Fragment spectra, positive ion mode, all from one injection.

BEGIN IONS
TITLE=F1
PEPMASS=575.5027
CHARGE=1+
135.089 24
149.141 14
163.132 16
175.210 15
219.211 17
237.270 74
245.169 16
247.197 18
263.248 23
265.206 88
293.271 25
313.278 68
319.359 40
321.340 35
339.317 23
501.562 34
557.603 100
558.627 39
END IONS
Ion formula probably C37H67O4+. A better scan would help confirm this. Elutes at 2709 s.

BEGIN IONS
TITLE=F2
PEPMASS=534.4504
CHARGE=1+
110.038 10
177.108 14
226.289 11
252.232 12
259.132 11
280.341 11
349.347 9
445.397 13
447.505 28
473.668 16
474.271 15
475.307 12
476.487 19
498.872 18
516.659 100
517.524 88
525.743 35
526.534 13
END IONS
Ion formula probably C33H60NO4+. Much of the strong signal is not assigned to this ion. Elutes at 2712 s.

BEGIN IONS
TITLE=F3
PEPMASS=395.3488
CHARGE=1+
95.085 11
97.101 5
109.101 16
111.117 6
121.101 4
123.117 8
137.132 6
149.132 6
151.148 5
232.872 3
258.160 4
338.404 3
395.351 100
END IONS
Ion formula probably C25H47O3+. Elutes at 2718 s.

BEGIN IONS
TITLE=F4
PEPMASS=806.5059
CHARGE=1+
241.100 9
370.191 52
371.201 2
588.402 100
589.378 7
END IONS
Ion C48H69N3NaO6+, likely [M+Na]+ of C48H69N3O6; structure open. Class: Benzene and substituted derivatives. A better scan would help confirm this. Elutes at 2723 s.
Candidates for C48H69N3O6 [M+Na]+, with the chance of each: Irganox 3114, CC(C)(C)c1cc(Cn2c(=O)n(Cc3cc(C(C)(C)C)c(O)c(C(C)(C)C)c3)c(=O)n(Cc3cc(C(C)(C)C)c(O)c(C(C)(C)C)c3)c2=O)cc(C(C)(C)C)c1O: 0.30; none of these: 0.70

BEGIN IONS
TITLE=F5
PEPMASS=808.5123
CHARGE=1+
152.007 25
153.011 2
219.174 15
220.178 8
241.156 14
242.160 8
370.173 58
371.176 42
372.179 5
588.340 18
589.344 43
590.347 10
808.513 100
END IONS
Tentatively Irganox 3114, CC(C)(C)c1cc(Cn2c(=O)n(Cc3cc(C(C)(C)C)c(O)c(C(C)(C)C)c3)c(=O)n(Cc3cc(C(C)(C)C)c(O)c(C(C)(C)C)c3)c2=O)cc(C(C)(C)C)c1O (C48H69N3O6, [M+Na]+). The selected precursor is its M+2 isotope peak. Elutes at 2726 s.

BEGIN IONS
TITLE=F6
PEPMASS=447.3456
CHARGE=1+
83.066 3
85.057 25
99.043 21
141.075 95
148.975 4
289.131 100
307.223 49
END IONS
Ion C28H47O4+, likely [M+H]+ of C28H46O4; structure open. Much of the strong signal is not assigned to this ion. Elutes at 2728 s.

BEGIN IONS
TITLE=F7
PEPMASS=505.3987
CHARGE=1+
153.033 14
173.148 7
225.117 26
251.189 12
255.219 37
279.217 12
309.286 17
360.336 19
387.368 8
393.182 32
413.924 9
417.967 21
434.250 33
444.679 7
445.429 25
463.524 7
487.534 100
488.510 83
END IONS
Ion formula probably C30H53N2O4+. A better scan would help confirm this. Elutes at 2729 s.

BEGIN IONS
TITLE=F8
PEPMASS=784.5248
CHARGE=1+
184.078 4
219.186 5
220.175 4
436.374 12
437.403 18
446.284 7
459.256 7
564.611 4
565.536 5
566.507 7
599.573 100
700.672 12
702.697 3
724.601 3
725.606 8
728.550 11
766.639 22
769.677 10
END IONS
Ion formula probably C48H70N3O6+. This ion alone may not settle the call. Much of the strong signal is not assigned to this ion. Elutes at 2735 s.

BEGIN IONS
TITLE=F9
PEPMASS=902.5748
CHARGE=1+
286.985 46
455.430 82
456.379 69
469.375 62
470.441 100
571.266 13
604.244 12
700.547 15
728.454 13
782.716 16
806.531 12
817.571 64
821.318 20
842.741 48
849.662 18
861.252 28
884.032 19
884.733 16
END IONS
Ion formula probably C47H85NO13P+. This ion alone may not settle the call. Elutes at 2739 s.

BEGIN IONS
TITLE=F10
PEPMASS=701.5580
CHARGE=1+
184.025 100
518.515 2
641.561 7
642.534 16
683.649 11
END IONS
Ion formula probably C39H78N2O6P+. A better scan would help confirm this. Elutes at 2751 s.

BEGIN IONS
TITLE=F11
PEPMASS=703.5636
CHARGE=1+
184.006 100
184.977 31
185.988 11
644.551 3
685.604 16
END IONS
Ion formula probably C39H78N2O6P+. The selected precursor is its M+2 isotope peak. Elutes at 2760 s.

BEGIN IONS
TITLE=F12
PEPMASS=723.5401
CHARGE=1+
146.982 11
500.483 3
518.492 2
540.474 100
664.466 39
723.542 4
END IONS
Precursor loses C3H9N to 664.466. Tentatively the lipid SM 34:2;O2 (C39H77N2O6P, [M+Na]+). Elutes at 2760 s.

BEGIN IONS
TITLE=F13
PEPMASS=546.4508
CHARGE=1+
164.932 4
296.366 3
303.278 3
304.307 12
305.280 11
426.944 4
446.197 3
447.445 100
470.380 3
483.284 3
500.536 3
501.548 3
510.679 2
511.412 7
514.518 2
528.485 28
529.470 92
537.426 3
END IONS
Ion formula probably C34H60NO4+. A better scan would help confirm this. Elutes at 2762 s.

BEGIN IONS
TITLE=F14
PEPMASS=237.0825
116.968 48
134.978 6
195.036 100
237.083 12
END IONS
Probably not a sample metabolite as such: calcium adduct ion, CaC8H21O3S+. Elutes at 2764 s.

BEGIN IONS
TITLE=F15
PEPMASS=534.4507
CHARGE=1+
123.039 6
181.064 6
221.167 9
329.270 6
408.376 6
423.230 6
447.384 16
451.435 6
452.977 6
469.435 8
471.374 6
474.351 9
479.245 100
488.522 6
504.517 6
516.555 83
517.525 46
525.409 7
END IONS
The ion is C33H60NO4+. A better scan would help confirm this. Much of the strong signal is not assigned to this ion. Elutes at 2767 s.

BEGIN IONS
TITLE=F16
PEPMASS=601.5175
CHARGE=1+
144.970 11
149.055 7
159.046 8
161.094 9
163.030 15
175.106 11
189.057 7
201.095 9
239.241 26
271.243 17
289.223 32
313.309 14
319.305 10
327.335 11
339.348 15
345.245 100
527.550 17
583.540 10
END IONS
Ion formula probably C39H69O4+. Elutes at 2778 s.

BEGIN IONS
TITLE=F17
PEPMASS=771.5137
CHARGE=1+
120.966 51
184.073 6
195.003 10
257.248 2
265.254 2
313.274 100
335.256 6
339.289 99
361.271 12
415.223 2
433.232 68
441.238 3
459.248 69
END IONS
Ion formula probably C40H77NaO10P+. Elutes at 2785 s.

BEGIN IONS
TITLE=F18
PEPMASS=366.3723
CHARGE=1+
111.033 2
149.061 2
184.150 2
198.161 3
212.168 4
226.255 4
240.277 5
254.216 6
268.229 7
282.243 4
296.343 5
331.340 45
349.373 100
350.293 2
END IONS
The ion is C24H48NO+. A better scan would help confirm this. Elutes at 2788 s.

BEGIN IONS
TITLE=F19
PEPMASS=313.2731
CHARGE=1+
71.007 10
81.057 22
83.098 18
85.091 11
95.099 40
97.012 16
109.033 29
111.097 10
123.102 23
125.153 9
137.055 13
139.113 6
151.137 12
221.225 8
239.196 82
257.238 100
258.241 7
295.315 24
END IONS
The ion is C19H37O3+. A better scan would help confirm this. Elutes at 2792 s.

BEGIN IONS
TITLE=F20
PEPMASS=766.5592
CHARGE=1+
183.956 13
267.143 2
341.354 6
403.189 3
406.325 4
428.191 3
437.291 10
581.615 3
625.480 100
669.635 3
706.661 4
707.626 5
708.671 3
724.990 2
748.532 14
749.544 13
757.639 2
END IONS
Ion formula probably C40H81NO10P+. Elutes at 2794 s.

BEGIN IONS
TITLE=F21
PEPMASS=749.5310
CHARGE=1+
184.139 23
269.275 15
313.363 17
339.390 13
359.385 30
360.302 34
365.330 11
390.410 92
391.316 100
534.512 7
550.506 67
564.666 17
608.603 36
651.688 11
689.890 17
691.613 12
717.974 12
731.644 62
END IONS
Ion formula probably C40H78O10P+. This ion alone may not settle the call. Much of the strong signal is not assigned to this ion. Elutes at 2799 s.

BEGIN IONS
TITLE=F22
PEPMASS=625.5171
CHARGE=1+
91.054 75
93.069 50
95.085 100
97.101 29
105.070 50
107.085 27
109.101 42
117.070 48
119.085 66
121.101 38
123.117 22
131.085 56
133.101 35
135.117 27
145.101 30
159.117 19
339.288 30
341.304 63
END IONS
Ion formula probably C41H69O4+. Elutes at 2800 s.

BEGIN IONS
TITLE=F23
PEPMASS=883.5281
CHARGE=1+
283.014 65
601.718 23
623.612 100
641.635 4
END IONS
Ion formula probably C45H81NaO13P+. Elutes at 2810 s.

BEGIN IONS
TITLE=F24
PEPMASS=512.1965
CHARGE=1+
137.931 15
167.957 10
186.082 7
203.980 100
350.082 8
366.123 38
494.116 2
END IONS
The ion is C20H34NO14+. A better scan would help confirm this. Much of the strong signal is not assigned to this ion. Elutes at 2811 s.

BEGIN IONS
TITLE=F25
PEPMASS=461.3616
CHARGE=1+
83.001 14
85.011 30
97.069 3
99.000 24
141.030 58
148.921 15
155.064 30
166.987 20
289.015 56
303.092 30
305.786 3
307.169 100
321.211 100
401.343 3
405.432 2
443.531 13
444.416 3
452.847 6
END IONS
The ion is C29H49O4+. A better scan would help confirm this. Much of the strong signal is not assigned to this ion. Elutes at 2818 s.

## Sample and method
Organism or sample type: Homo sapiens
MS platform: LTQ Orbitrap Velos
Method: lipidomics, positive mode
Time: 3 hours
Material: Calu-3 2B4 cells
Treatment: MERS-CoV delta35 mutant infection
Dataset: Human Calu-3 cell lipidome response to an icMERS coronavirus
